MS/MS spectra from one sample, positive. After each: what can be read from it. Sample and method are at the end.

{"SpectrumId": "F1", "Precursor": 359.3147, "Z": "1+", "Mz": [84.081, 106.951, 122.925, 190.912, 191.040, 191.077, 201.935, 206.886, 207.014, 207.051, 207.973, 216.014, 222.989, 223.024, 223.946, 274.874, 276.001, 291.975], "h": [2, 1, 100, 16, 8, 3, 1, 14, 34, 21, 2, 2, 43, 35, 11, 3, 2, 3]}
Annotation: Composition C21H43O4+; not identified further. A better scan would help confirm this. Some main peaks are unassigned, so the spectrum may be mixed. Retention 0.2 min.

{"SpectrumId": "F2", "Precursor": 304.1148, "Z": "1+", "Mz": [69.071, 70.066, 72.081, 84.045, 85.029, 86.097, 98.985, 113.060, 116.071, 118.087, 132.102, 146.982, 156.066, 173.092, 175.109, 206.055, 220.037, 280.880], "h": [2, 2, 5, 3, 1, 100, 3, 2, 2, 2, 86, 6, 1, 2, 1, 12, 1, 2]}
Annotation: Fragments with one fitting formula: 86.097 C5H12N+. Ranked ion formulas (unconfirmed): C14H19NNaO5+ (86% of fragment height). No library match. Retention 0.4 min.

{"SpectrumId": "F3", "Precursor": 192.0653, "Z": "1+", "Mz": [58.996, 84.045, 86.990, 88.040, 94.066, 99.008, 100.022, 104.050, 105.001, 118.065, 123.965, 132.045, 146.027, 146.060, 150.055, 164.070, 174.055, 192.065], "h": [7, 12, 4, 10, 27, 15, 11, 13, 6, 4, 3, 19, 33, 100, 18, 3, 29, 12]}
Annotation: Likely formula C10H9NO3 ([M+H]+, ion C10H10NO3+). (p = 0.84). Retention 0.4 min.
Peak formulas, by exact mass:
84.045 C4H6NO+
88.040 C3H6NO2+
94.066 C6H8N+
99.008 C4H3O3+
104.050 C7H6N+
118.065 C8H8N+
132.045 C8H6NO+
146.060 C9H8NO+
150.055 C8H8NO2+
174.055 C10H8NO2+
192.065 precursor

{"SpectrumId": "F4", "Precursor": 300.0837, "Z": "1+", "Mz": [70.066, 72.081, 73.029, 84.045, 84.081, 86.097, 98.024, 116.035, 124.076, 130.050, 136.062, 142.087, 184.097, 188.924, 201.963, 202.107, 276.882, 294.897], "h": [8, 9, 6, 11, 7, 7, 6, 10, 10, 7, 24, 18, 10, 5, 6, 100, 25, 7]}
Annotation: [M+H]+ of C9H18NO8P; best candidate, uncertain: Phosphopantothenic acid, CC(C)(COP(=O)(O)O)C(O)C(=O)NCCC(=O)O. Likely class: Carboxylic acids and derivatives. (p = 0.69). Retention 0.7 min.
Peak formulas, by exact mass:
70.066 C4H8N+
72.081 C4H10N+
73.029 C3H5O2+
84.045 C4H6NO+
84.081 C5H10N+
86.097 C5H12N+
98.024 C4H4NO2+
116.035 C4H6NO3+
124.076 C7H10NO+
130.050 C5H8NO3+
136.062 C4H10NO4+
142.087 C7H12NO2+
202.107 C9H16NO4+
Ranked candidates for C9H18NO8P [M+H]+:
Phosphopantothenic acid, CC(C)(COP(=O)(O)O)C(O)C(=O)NCCC(=O)O (0.69)
not listed (0.31)

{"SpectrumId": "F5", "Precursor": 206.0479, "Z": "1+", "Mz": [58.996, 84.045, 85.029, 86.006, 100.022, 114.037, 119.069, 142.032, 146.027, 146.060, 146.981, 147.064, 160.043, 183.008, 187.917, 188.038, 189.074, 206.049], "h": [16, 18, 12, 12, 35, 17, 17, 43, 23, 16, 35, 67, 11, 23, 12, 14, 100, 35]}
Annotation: Tentative composition C7H12NO4S+. The call may need more than this one scan. Some main peaks are unassigned, so the spectrum may be mixed. Retention 0.8 min.

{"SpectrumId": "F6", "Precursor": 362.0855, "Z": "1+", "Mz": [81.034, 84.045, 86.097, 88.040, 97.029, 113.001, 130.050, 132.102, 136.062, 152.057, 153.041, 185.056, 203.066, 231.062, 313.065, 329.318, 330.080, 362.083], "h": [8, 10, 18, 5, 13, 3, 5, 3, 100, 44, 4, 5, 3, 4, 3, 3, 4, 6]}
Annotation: Tentative composition C11H17N5O7P+. (p = 0.57). Retention 0.9 min.
Peak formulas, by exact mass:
81.034 C5H5O+
84.045 C4H6NO+
86.097 C5H12N+
88.040 C3H6NO2+
97.029 C5H5O2+
130.050 C5H8NO3+
136.062 C5H6N5+
153.041 C5H5N4O2+
185.056 C7H9N2O4+
362.083 precursor
Ranked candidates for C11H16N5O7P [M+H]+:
COP(=O)(O)OC1C(CO)OC(n2cnc3c(N)ncnc32)C1O (0.30)
COP(=O)(O)OCC1OC(n2cnc3c(N)ncnc32)C(O)C1O (0.03)
not listed (0.67)

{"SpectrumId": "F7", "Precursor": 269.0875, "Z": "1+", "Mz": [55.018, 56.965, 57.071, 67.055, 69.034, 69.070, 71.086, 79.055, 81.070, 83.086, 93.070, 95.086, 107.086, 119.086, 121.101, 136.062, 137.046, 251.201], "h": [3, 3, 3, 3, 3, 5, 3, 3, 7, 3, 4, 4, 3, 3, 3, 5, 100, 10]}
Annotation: [M+H]+ of C10H12N4O5, probably Inosine, O=c1nc[nH]c2c1ncn2C1OC(CO)C(O)C1O. (p = 0.71). Retention 1.4 min.
Peak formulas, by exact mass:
69.070 C5H9+
81.070 C6H9+
93.070 C7H9+
95.086 C7H11+
137.046 C5H5N4O+
Ranked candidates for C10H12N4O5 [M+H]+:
Inosine, O=c1nc[nH]c2c1ncn2C1OC(CO)C(O)C1O (0.71)
Allopurinol riboside, OCC1OC(n2ncc3c(O)ncnc32)C(O)C1O (0.06)
not listed (0.23)

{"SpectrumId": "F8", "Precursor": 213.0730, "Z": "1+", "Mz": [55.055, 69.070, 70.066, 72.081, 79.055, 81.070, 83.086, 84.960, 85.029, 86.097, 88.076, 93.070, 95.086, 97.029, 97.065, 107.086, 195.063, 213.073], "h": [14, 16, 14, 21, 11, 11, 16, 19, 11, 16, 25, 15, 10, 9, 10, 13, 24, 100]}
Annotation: Losses from the precursor: H2O to 195.063. Fragments with one fitting formula: 97.065 C6H9O+, 85.029 C4H5O2+, 83.086 C6H11+, 81.070 C6H9+, 69.070 C5H9+, 55.055 C4H7+. Ranked ion formulas (unconfirmed): C6H17N2O2S2+ (76% of fragment height). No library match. Retention 1.6 min.

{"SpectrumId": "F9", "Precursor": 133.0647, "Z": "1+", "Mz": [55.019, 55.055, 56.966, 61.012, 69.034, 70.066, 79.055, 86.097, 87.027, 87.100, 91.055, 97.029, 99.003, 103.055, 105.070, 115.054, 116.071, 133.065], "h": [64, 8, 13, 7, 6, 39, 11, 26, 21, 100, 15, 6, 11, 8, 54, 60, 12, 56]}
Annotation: Losses from the precursor: H2O to 115.054, CO to 105.070, C2H2O to 91.055, C6H6 to 55.019. Fragments with one fitting formula: 115.054 C9H7+, 105.070 C8H9+, 103.055 C8H7+, 91.055 C7H7+, 86.097 C5H12N+, 79.055 C6H7+, 70.066 C4H8N+, 69.034 C4H5O+, 55.055 C4H7+, 55.019 C3H3O+. No formula scored well. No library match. Retention 1.6 min.

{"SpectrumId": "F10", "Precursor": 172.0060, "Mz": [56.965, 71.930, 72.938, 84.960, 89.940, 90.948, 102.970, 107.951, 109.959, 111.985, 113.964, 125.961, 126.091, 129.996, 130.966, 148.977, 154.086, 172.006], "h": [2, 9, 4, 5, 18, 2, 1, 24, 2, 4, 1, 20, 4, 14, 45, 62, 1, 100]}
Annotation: Likely inorganic or metal-containing ion. (p = 0.80). Retention 1.7 min.

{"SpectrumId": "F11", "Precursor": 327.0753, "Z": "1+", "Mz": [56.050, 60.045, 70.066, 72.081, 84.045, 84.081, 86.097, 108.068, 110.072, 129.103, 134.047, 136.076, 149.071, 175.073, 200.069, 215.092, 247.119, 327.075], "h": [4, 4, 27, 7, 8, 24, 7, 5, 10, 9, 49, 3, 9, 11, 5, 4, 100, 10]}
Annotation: Ranked ion formulas (unconfirmed): C12H15N4O5S+ (92% of fragment height). Top candidate: [M+H]+ of C12H14N4O5S. Under C12H15N4O5S+: peaks explained: 247.119 C12H15N4O2+, 149.071 C8H9N2O+, 110.072 C5H8N3+, 84.081 C5H10N+, 84.045 C4H6NO+, 72.081 C4H10N+, 70.066 C4H8N+, 56.050 C3H6N+. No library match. Retention 2.0 min.

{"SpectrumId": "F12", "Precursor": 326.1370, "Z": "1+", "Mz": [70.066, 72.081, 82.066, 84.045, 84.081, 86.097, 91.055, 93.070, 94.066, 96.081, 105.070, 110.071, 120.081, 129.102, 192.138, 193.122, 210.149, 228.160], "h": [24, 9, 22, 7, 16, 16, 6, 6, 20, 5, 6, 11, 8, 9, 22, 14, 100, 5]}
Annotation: Tentative composition C19H20NO4+. The call may need more than this one scan. Retention 2.1 min.

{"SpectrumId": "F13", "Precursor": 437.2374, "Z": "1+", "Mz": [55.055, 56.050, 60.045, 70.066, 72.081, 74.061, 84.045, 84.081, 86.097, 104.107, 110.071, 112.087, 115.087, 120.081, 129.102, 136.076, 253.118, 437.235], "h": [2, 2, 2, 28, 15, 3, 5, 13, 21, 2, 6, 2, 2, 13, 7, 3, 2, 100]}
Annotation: Fragments with one fitting formula: 120.081 C8H10N+, 115.087 C5H11N2O+, 110.071 C5H8N3+, 104.107 C5H14NO+, 86.097 C5H12N+, 84.081 C5H10N+, 84.045 C4H6NO+, 74.061 C3H8NO+, 72.081 C4H10N+, 70.066 C4H8N+, 60.045 C2H6NO+, 56.050 C3H6N+, 55.055 C4H7+. No formula scored well. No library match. Retention 2.3 min.

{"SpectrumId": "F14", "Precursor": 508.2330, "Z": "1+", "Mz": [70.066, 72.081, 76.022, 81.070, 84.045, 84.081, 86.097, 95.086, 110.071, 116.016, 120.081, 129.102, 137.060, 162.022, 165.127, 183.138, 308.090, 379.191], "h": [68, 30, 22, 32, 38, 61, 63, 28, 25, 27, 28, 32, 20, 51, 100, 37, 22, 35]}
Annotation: Losses from the precursor: C5H7NO3 to 379.191. Fragments with one fitting formula: 120.081 C8H10N+, 110.071 C5H8N3+, 95.086 C7H11+, 86.097 C5H12N+, 84.081 C5H10N+, 84.045 C4H6NO+, 81.070 C6H9+, 72.081 C4H10N+, 70.066 C4H8N+. No formula scored well. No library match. Retention 2.3 min.

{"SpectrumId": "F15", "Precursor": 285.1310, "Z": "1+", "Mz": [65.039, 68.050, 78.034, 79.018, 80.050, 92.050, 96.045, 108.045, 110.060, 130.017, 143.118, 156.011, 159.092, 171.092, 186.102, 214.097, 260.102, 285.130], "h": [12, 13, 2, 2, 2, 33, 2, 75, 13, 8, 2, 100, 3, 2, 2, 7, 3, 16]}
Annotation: Fragments with one fitting formula: 110.060 C6H8NO+, 108.045 C6H6NO+, 92.050 C6H6N+, 68.050 C4H6N+, 65.039 C5H5+. No formula scored well. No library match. Retention 2.3 min.

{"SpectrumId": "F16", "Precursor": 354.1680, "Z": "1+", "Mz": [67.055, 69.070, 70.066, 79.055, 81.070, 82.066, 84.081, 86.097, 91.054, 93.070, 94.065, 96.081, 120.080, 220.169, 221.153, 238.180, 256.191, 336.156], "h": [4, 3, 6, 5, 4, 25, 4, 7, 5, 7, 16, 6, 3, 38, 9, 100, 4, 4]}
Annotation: Fragments with one fitting formula: 96.081 C6H10N+, 94.065 C6H8N+, 93.070 C7H9+, 86.097 C5H12N+, 82.066 C5H8N+, 79.055 C6H7+, 70.066 C4H8N+. No formula scored well. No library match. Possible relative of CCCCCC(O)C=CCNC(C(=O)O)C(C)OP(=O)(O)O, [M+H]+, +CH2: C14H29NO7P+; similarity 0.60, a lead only. Retention 2.3 min.

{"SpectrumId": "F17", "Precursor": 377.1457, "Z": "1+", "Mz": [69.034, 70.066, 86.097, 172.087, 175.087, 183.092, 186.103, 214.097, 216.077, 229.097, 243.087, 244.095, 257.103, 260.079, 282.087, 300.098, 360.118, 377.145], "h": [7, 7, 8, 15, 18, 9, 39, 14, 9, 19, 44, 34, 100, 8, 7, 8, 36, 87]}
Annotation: [M+H]+ of C17H20N4O6; best candidate, uncertain: Riboflavin, Cc1cc2nc3c(=O)[nH]c(=O)nc-3n(CC(O)C(O)C(O)CO)c2cc1C. Likely class: Pteridines and derivatives. (p = 0.70). Retention 2.3 min.
Peak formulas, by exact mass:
69.034 C4H5O+
70.066 C4H8N+
86.097 C5H12N+
172.087 C10H10N3+
175.087 C10H11N2O+
183.092 C12H11N2+
186.103 C11H12N3+
214.097 C12H12N3O+
216.077 C11H10N3O2+
229.097 C13H13N2O2+
282.087 C15H12N3O3+
300.098 C15H14N3O4+
360.118 C17H18N3O6+
377.145 precursor
Ranked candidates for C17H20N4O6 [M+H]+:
Riboflavin, Cc1cc2nc3c(=O)[nH]c(=O)nc-3n(CC(O)C(O)C(O)CO)c2cc1C (0.70)
Cc1cc(CC(O)C(O)C(O)CO)c2nc3[nH]c(=O)[nH]c(=O)c3nc2c1C (0.07)
Cc1cc2nc(-c3nnco3)c(=O)n(CC(O)C(O)C(O)CO)c2cc1C (0.04)
Cc1ccc2nc3c(=O)[nH]c(=O)nc-3n(CC(O)C(O)C(O)CO)c2c1C (0.03)
not listed (0.16)

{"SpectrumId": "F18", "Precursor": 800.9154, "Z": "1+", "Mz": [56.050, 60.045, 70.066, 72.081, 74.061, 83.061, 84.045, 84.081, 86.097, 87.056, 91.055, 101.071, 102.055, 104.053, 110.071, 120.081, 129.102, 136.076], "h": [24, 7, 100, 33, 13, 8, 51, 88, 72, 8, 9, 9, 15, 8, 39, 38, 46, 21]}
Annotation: Fragments with one fitting formula: 120.081 C8H10N+, 110.071 C5H8N3+, 102.055 C4H8NO2+, 101.071 C4H9N2O+, 91.055 C7H7+, 87.056 C3H7N2O+, 86.097 C5H12N+, 84.081 C5H10N+, 84.045 C4H6NO+, 83.061 C4H7N2+, 74.061 C3H8NO+, 72.081 C4H10N+, 70.066 C4H8N+, 60.045 C2H6NO+, 56.050 C3H6N+. No formula scored well. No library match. Retention 2.4 min.

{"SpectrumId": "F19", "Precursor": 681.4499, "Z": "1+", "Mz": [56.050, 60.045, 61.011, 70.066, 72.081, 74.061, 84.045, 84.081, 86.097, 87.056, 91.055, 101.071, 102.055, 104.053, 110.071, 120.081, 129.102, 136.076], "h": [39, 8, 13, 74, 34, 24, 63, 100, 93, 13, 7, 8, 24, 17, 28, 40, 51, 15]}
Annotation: Fragments with one fitting formula: 120.081 C8H10N+, 110.071 C5H8N3+, 102.055 C4H8NO2+, 101.071 C4H9N2O+, 91.055 C7H7+, 87.056 C3H7N2O+, 86.097 C5H12N+, 84.081 C5H10N+, 84.045 C4H6NO+, 74.061 C3H8NO+, 72.081 C4H10N+, 70.066 C4H8N+, 60.045 C2H6NO+, 56.050 C3H6N+. No formula scored well. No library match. Retention 2.4 min.

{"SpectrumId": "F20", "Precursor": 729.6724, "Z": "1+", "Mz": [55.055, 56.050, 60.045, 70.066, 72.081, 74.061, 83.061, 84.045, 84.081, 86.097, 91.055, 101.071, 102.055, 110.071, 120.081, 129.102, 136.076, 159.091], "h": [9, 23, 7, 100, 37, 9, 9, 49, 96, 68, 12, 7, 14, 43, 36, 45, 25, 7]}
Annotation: Fragments with one fitting formula: 120.081 C8H10N+, 110.071 C5H8N3+, 102.055 C4H8NO2+, 101.071 C4H9N2O+, 91.055 C7H7+, 86.097 C5H12N+, 84.081 C5H10N+, 84.045 C4H6NO+, 83.061 C4H7N2+, 74.061 C3H8NO+, 72.081 C4H10N+, 70.066 C4H8N+, 60.045 C2H6NO+, 56.050 C3H6N+, 55.055 C4H7+. Ranked ion formulas (unconfirmed): C43H89N2O6+ (88% of fragment height). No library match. Retention 2.4 min.

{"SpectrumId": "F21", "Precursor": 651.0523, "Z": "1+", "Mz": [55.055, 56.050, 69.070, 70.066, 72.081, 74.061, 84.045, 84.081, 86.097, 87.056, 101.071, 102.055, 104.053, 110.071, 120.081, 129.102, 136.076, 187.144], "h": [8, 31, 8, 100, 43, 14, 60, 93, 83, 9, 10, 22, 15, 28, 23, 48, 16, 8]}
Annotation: Fragments with one fitting formula: 120.081 C8H10N+, 110.071 C5H8N3+, 102.055 C4H8NO2+, 101.071 C4H9N2O+, 87.056 C3H7N2O+, 86.097 C5H12N+, 84.081 C5H10N+, 84.045 C4H6NO+, 74.061 C3H8NO+, 72.081 C4H10N+, 70.066 C4H8N+, 69.070 C5H9+, 56.050 C3H6N+, 55.055 C4H7+. No formula scored well. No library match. Retention 2.4 min.

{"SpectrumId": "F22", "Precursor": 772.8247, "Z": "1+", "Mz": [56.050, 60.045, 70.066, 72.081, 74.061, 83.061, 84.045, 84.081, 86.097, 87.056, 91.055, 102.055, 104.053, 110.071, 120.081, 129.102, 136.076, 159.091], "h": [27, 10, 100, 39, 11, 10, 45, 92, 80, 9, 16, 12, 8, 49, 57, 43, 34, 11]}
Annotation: Fragments with one fitting formula: 159.091 C10H11N2+, 120.081 C8H10N+, 110.071 C5H8N3+, 102.055 C4H8NO2+, 91.055 C7H7+, 87.056 C3H7N2O+, 86.097 C5H12N+, 84.081 C5H10N+, 84.045 C4H6NO+, 83.061 C4H7N2+, 74.061 C3H8NO+, 72.081 C4H10N+, 70.066 C4H8N+, 60.045 C2H6NO+, 56.050 C3H6N+. No formula scored well. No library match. Retention 2.4 min.

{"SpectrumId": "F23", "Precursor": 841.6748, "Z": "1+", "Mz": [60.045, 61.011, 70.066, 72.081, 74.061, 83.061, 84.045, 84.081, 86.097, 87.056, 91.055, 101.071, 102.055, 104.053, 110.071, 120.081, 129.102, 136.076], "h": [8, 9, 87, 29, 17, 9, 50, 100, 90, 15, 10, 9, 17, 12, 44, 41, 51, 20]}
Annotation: Fragments with one fitting formula: 120.081 C8H10N+, 110.071 C5H8N3+, 102.055 C4H8NO2+, 101.071 C4H9N2O+, 91.055 C7H7+, 87.056 C3H7N2O+, 86.097 C5H12N+, 84.081 C5H10N+, 84.045 C4H6NO+, 83.061 C4H7N2+, 74.061 C3H8NO+, 72.081 C4H10N+, 70.066 C4H8N+, 60.045 C2H6NO+. No formula scored well. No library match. Retention 2.4 min.

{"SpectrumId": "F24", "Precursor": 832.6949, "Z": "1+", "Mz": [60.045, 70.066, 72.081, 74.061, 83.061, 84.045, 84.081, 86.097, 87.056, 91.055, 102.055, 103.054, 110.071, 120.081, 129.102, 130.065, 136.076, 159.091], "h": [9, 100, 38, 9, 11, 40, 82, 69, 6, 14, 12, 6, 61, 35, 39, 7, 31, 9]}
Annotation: Fragments with one fitting formula: 159.091 C10H11N2+, 130.065 C9H8N+, 120.081 C8H10N+, 110.071 C5H8N3+, 103.054 C8H7+, 102.055 C4H8NO2+, 91.055 C7H7+, 87.056 C3H7N2O+, 86.097 C5H12N+, 84.081 C5H10N+, 84.045 C4H6NO+, 83.061 C4H7N2+, 74.061 C3H8NO+, 72.081 C4H10N+, 70.066 C4H8N+, 60.045 C2H6NO+. No formula scored well. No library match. Retention 2.4 min.

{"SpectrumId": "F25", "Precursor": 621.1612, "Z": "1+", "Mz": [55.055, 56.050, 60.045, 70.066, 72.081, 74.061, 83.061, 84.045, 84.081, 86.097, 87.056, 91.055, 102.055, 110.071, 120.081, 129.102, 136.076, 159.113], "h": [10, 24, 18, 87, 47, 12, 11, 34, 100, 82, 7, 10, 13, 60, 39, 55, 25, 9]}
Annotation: Fragments with one fitting formula: 120.081 C8H10N+, 110.071 C5H8N3+, 102.055 C4H8NO2+, 91.055 C7H7+, 87.056 C3H7N2O+, 86.097 C5H12N+, 84.081 C5H10N+, 84.045 C4H6NO+, 83.061 C4H7N2+, 74.061 C3H8NO+, 72.081 C4H10N+, 70.066 C4H8N+, 60.045 C2H6NO+, 56.050 C3H6N+, 55.055 C4H7+. No formula scored well. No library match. Retention 2.4 min.

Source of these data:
Organism: Golden Syrian hamster
Acquired on: Q Exactive Plus
Sample: material: liver; health: infected with Leishmania donovani; method: C8 column, positive mode, Q Exactive Plus; treatment: no antibiotics
Dataset: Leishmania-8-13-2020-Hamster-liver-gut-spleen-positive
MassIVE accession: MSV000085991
